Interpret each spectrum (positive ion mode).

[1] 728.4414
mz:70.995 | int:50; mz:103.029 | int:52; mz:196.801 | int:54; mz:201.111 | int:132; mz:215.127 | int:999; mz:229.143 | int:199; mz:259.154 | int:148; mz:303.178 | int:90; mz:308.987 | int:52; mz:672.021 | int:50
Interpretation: C34H66NO15+; most likely C34H62O15 as [M+NH4]+. No structure assigned. This scan alone may not settle the call. Retention 472 s.
Assigned peaks: 201.111 C10H17O4+ | 215.127 C11H19O4+ | 229.143 C12H21O4+ | 259.154 C13H23O5+ | 303.178 C15H27O6+
Possible structures for C34H62O15 [M+NH4]+ (probability): O=C(O)CCCCCCCC(=O)OCCOCCOCCOCCOCCOCCOCCOCCOC(=O)CCCCCCCC(=O)O (in silico): 0.10 | other: 0.90

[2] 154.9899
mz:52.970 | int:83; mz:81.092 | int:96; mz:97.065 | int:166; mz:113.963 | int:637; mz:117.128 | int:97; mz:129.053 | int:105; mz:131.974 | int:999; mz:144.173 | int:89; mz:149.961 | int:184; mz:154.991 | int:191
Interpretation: Reads as inorganic or metal-containing ion. This scan alone may not settle the call. Retention 483 s.

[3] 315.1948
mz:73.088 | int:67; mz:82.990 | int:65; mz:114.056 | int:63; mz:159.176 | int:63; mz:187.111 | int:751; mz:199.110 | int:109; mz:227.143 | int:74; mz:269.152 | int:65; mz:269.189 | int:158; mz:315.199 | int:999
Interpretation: Neutral losses: CH2O2 to 269.189. Tentative formulas, best first: C20H27O3+ (38% of fragment height). If C20H27O3+: fragments: 269.189 C19H25O+, 269.152 C18H21O2+, 227.143 C16H19O+, 199.110 C14H15O+, 187.111 C13H15O+. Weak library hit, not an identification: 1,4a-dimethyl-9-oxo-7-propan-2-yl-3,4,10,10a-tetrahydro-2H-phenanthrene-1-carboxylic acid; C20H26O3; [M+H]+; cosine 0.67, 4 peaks. Retention 555 s.

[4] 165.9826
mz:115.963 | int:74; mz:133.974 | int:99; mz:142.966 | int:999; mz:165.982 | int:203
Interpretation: Reads as inorganic or metal-containing ion. Retention 528 s.

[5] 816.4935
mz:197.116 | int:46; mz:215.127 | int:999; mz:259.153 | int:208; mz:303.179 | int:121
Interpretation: Ion formula probably C38H74NO17+. Retention 472 s.
Assigned peaks: 197.116 C11H17O3+ | 215.127 C11H19O4+ | 259.153 C13H23O5+ | 303.179 C15H27O6+
Possible structures for C38H70O17 [M+NH4]+ (probability): O=C(O)CCCCCCCC(=O)OCCOCCOCCOCCOCCOCCOCCOCCOCCOCCOC(=O)CCCCCCCC(=O)O (in silico): 0.20 | other: 0.80

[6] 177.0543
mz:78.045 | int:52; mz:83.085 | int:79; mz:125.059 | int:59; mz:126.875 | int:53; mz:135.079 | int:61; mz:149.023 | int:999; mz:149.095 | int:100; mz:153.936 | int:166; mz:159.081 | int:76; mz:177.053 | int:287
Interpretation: [M+H-H2O]+ of C10H10O4; a weak lead is Monoethyl phthalate, CCOC(=O)c1ccccc1C(=O)O or something close to it. Retention 477 s.
Assigned peaks: 149.023 C8H5O3+ | 177.053 precursor
Possible structures for C10H10O4 [M+H-H2O]+ (probability): Monoethyl phthalate, CCOC(=O)c1ccccc1C(=O)O: 0.27 | other: 0.73

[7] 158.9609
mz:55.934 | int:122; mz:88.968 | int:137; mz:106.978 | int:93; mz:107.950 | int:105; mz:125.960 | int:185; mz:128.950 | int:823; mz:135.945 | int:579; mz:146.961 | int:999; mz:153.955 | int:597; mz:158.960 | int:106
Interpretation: Reads as inorganic or metal-containing ion. Retention 480 s.

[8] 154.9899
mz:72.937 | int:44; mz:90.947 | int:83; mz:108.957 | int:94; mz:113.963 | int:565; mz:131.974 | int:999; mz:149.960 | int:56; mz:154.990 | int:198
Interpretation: Reads as inorganic or metal-containing ion. Retention 566 s.

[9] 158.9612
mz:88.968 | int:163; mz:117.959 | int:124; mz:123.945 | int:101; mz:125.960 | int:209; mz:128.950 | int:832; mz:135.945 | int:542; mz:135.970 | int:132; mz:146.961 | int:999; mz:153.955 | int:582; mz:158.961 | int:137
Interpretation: Reads as inorganic or metal-containing ion. Retention 509 s.

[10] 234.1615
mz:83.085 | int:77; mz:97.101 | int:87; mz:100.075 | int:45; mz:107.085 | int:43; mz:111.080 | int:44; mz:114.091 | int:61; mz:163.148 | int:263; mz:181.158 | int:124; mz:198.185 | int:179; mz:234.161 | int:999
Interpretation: Ion formula probably C12H25ClNO+. Retention 528 s.
Assigned peaks: 83.085 C6H11+ | 97.101 C7H13+ | 100.075 C5H10NO+ | 107.085 C8H11+ | 111.080 C7H11O+ | 114.091 C6H12NO+ | 198.185 C12H24NO+ | 234.161 precursor

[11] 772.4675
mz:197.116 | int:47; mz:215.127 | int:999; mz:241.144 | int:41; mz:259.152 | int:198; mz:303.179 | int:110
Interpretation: Ion formula probably C36H70NO16+. Retention 472 s.
Assigned peaks: 197.116 C11H17O3+ | 215.127 C11H19O4+ | 259.152 C13H23O5+ | 303.179 C15H27O6+
Possible structures for C36H66O16 [M+NH4]+ (probability): O=C(O)CCCCCCCC(=O)OCCOCCOCCOCCOCCOCCOCCOCCOCCOC(=O)CCCCCCCC(=O)O (in silico): 0.15 | other: 0.85

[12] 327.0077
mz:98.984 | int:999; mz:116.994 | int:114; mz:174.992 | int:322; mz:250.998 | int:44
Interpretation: Ion formula probably C9H19Cl3O4P+. Class: Organic phosphoric acids and derivatives. Retention 496 s.
Possible structures for C9H18Cl3O4P [M+H]+ (probability): Tris(1-chloro-2-propyl)phosphate, CC(CCl)OP(=O)(OC(C)CCl)OC(C)CCl: 0.30 | Tris(2-chloropropyl) phosphate, CC(Cl)COP(=O)(OCC(C)Cl)OCC(C)Cl: 0.04 | other: 0.66

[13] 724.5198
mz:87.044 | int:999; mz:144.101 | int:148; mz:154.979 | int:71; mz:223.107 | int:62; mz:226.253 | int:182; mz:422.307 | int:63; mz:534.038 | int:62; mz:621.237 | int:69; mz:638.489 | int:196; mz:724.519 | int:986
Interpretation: Small ions: 144.101 C7H14NO2+, 87.044 C4H7O2+. Retention 514 s.

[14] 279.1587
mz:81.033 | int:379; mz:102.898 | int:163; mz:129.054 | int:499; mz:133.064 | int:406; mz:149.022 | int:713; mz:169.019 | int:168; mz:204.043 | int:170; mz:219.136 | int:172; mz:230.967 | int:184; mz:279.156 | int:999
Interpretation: C16H23O4+; most likely C16H22O4 as [M+H]+. No structure assigned. Class: Benzene and substituted derivatives. Retention 494 s.
Assigned peaks: 81.033 C5H5O+ | 129.054 C6H9O3+ | 133.064 C9H9O+ | 149.022 C8H5O3+ | 279.156 precursor
Possible structures for C16H22O4 [M+H]+ (probability): Octyl hydrogen phthalate, CCCCCCCCOC(=O)c1ccccc1C(=O)O: 0.16 | Diisobutyl phthalate, CC(C)COC(=O)c1ccccc1C(=O)OCC(C)C: 0.03 | Dibutyl phthalate, CCCCOC(=O)c1ccccc1C(=O)OCCCC: 0.03 | other: 0.78

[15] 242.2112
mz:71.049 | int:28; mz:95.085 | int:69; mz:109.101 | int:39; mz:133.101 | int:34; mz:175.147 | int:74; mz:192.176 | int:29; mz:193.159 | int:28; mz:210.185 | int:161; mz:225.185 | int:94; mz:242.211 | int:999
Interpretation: Ion formula probably C14H28NO2+. This scan alone may not settle the call. Retention 500 s.
Assigned peaks: 71.049 C4H7O+ | 95.085 C7H11+ | 109.101 C8H13+ | 133.101 C10H13+ | 175.147 C13H19+ | 193.159 C13H21O+ | 210.185 C13H24NO+ | 225.185 C14H25O2+ | 242.211 precursor
Possible structures for C14H27NO2 [M+H]+ (probability): methyl (Z)-13-aminotridec-8-enoate, COC(=O)CCCCCCC=CCCCCN: 0.13 | other: 0.87

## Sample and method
Source given for the study: environmental samples
Mass spectrometer: Q Exactive
Study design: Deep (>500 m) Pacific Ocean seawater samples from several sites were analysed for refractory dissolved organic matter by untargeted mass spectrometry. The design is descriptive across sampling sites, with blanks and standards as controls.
Run details: material: deep seawater dissolved organic matter; setting: Eastern Tropical North Pacific, deep water (>500 m)
Title: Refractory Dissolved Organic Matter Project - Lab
